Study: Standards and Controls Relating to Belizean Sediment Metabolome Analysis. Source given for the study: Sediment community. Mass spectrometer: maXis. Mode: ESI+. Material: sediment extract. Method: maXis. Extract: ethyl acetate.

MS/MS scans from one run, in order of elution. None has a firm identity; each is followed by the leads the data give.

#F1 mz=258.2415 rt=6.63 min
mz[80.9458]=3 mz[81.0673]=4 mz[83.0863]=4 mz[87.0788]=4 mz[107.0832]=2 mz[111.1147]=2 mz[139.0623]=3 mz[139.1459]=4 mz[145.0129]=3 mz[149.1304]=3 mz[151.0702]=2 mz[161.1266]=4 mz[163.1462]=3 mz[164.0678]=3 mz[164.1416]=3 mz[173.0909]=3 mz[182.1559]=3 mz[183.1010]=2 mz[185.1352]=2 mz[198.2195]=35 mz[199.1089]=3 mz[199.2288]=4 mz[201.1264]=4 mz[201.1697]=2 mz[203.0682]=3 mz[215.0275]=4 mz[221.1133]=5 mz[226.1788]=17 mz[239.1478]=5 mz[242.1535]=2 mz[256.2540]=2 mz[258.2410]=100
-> Ion formula probably C15H32NO2+.

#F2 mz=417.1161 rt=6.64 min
mz[149.0210]=10 mz[163.0377]=26 [C9H7O3+] mz[193.0475]=27 [C10H9O4+] mz[194.0497]=5 mz[207.0640]=100 [C11H11O4+] mz[208.0676]=14 mz[237.0751]=60 [C12H13O5+ loss of C9H8O4] mz[238.0743]=6 mz[355.0870]=7 mz[373.0917]=30 mz[385.0894]=9 [C20H17O8+ loss of CH4O] mz[399.1090]=12 mz[400.1010]=5
-> Ion formula probably C21H21O9+. This scan alone may not settle the call.
Ranked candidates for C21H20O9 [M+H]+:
- 0.24 COC(=O)c1ccc(C(=O)OCCOC(=O)c2ccc(C(=O)OCCO)cc2)cc1
- 0.76 something else

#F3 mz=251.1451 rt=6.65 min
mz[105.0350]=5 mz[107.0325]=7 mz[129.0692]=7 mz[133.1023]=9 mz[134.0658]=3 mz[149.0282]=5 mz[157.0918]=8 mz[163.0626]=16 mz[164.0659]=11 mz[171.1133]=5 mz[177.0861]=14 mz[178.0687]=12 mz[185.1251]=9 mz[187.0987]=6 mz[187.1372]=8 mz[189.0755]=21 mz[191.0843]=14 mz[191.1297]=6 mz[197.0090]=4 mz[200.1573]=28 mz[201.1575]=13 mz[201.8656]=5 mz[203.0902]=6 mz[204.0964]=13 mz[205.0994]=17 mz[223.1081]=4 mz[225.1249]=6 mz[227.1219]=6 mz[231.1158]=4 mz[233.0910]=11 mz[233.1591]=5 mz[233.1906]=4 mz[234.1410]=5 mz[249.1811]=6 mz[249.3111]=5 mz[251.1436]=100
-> No confident formula. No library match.

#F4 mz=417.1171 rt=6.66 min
mz[149.0214]=9 [C8H5O3+] mz[163.0375]=19 [C9H7O3+] mz[164.0439]=6 mz[193.0465]=17 mz[207.0627]=100 mz[208.0669]=7 mz[237.0742]=71 [C12H13O5+ loss of C9H8O4] mz[238.0742]=5 mz[355.0826]=4 mz[373.0906]=46 [C19H17O8+ loss of C2H4O] mz[374.1005]=6 mz[385.0882]=10 [C20H17O8+ loss of CH4O] mz[399.1019]=22 mz[400.1062]=7 mz[415.2174]=5 mz[415.2496]=6 mz[415.2946]=4
-> Composition C21H21O9+; not identified further. This scan alone may not settle the call.
Ranked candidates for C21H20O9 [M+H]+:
- 0.24 COC(=O)c1ccc(C(=O)OCCOC(=O)c2ccc(C(=O)OCCO)cc2)cc1
- 0.76 something else

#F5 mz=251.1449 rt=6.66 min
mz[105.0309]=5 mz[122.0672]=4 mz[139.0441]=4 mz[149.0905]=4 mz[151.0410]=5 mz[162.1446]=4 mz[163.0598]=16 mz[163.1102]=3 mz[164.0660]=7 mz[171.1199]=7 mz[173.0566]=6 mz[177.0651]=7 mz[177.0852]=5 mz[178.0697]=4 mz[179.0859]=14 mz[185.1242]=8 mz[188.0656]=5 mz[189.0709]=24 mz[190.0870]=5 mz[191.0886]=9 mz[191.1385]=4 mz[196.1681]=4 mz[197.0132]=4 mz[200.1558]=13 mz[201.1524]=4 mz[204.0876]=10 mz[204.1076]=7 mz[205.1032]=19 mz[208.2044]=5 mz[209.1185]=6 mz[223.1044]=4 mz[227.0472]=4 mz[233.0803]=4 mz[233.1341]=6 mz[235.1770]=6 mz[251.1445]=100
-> Mass differences fit H2O to 233.1341, C2H6O to 205.1032. No confident formula. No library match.

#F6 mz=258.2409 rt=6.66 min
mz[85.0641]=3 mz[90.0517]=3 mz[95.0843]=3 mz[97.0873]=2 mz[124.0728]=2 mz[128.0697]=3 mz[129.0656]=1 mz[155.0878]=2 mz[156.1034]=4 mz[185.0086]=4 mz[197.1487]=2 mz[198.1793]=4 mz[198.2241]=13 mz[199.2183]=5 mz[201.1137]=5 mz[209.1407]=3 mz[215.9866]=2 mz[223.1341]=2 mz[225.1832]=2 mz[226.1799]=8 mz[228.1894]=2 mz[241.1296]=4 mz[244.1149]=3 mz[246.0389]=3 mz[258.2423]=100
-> Ion formula probably C15H32NO2+. This scan alone may not settle the call.

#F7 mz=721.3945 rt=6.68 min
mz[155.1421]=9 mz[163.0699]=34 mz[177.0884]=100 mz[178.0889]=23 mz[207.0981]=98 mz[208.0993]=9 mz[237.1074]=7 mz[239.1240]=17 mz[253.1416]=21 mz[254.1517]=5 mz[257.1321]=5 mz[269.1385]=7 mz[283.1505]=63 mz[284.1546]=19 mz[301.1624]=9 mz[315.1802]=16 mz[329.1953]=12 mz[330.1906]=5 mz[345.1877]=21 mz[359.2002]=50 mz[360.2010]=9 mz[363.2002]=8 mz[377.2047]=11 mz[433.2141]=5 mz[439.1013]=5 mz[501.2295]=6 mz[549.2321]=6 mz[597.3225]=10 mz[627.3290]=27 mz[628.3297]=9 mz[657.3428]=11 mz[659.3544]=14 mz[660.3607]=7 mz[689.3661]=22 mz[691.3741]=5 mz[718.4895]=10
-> Mass differences fit CH4O to 689.3661. By mass alone: 155.1421 C10H19O+. No confident formula. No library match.

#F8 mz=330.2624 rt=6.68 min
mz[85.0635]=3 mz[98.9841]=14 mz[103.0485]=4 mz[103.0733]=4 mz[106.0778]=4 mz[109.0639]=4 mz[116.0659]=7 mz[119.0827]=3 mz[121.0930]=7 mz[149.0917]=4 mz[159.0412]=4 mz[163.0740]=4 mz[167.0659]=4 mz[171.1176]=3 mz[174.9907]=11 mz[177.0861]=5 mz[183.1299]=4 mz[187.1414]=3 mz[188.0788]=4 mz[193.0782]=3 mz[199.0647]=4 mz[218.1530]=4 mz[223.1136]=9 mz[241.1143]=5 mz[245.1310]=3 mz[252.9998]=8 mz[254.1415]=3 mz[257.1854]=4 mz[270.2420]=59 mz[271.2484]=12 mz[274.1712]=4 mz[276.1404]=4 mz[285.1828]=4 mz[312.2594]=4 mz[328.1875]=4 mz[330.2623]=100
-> Ion formula probably C18H36NO4+.

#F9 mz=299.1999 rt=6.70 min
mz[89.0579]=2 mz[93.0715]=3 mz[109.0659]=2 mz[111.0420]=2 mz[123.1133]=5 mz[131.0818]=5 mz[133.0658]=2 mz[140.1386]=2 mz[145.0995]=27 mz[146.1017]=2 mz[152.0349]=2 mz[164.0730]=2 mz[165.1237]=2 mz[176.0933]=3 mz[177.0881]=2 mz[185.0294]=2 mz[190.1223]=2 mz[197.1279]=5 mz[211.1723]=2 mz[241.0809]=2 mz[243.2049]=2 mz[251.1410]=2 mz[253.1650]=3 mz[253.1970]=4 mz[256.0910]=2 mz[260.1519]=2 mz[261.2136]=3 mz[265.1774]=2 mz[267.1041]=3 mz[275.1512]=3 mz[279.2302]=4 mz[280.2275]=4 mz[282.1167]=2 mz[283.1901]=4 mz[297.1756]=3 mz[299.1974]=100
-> Composition C20H27O2+; not identified further.

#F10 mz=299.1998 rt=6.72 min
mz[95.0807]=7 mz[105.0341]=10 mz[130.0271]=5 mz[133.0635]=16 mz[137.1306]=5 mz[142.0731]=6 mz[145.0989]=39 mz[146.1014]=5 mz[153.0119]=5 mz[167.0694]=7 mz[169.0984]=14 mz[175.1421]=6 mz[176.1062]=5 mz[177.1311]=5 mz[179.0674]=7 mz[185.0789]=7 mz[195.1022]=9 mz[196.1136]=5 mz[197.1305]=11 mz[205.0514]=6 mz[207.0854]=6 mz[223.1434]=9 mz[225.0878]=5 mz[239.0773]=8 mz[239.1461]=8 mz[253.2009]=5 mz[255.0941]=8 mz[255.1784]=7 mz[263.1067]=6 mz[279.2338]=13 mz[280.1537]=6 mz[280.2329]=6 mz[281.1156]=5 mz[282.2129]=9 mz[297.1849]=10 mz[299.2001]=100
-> Ion formula probably C20H27O2+. This scan alone may not settle the call.

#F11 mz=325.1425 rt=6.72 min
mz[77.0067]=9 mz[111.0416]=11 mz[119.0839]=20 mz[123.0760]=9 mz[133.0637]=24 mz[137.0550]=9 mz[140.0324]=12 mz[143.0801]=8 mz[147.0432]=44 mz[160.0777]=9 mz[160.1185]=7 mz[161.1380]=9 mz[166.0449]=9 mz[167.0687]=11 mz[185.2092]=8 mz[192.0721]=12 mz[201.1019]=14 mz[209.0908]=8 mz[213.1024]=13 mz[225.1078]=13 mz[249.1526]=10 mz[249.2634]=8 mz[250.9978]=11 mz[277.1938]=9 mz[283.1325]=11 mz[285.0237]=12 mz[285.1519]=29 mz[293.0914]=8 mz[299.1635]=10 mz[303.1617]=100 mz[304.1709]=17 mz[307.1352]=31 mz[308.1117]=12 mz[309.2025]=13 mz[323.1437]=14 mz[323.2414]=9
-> By mass alone: 161.1380 C6H17N4O+, 143.0801 C6H11N2O2+. No confident formula. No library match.

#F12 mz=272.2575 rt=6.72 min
mz[151.0894]=2 mz[158.1186]=1 mz[170.0698]=2 mz[171.0770]=2 mz[178.1061]=1 mz[185.0741]=2 mz[197.0300]=1 mz[198.0498]=2 mz[198.1820]=2 mz[201.1818]=1 mz[202.0912]=2 mz[207.0681]=1 mz[211.1490]=2 mz[212.2357]=31 [C14H30N+ loss of C2H4O2] mz[213.2402]=4 mz[217.0490]=2 mz[235.1224]=2 mz[239.0584]=4 mz[240.0488]=2 mz[240.1437]=2 mz[247.1472]=2 mz[252.0729]=1 mz[254.0684]=3 mz[254.1890]=2 mz[255.1239]=2 mz[255.2481]=2 mz[256.1460]=2 mz[257.1818]=1 mz[272.2573]=100 [C16H34NO2+ (precursor)]
-> C16H34NO2+; most likely C16H33NO2 as [M+H]+. No structure assigned.

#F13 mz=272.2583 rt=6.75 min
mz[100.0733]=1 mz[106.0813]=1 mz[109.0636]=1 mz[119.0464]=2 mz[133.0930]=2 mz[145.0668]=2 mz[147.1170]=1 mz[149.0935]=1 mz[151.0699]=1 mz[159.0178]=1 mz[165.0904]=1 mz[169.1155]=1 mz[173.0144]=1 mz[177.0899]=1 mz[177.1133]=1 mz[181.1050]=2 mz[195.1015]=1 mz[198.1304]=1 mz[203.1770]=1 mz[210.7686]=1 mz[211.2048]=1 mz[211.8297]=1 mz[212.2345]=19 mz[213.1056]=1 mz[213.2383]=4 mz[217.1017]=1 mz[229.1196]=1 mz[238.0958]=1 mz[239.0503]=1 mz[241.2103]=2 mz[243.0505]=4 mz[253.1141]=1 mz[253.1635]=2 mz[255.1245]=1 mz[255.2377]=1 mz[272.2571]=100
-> Ion formula probably C16H34NO2+.

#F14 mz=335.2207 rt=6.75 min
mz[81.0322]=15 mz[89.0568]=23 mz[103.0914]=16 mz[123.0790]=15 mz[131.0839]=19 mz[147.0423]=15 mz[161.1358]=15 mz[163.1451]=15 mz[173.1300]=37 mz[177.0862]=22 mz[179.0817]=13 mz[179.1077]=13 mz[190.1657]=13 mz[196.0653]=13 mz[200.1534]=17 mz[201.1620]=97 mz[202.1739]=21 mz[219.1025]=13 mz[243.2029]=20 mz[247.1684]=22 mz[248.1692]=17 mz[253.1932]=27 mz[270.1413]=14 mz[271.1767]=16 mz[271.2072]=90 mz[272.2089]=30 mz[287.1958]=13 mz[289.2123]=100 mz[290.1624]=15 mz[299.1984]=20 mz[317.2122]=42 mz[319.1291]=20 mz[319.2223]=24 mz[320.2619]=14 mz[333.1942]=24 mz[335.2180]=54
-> C20H31O4+; most likely C20H30O4 as [M+H]+. No structure assigned.

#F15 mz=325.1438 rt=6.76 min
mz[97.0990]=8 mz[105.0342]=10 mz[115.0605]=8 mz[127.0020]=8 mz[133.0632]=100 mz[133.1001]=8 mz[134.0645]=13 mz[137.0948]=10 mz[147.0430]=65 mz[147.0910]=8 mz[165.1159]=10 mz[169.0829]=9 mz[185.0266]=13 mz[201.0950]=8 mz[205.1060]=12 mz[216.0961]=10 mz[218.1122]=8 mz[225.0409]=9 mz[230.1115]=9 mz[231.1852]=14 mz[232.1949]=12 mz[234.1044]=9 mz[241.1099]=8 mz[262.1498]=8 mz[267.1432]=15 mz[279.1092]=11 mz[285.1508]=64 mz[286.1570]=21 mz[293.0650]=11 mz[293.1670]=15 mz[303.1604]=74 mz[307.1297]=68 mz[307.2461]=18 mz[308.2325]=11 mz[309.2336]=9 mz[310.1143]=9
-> By mass alone: 147.0910 C9H11N2+, 133.1001 C10H13+, 127.0020 C5H3O4+. No confident formula. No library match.
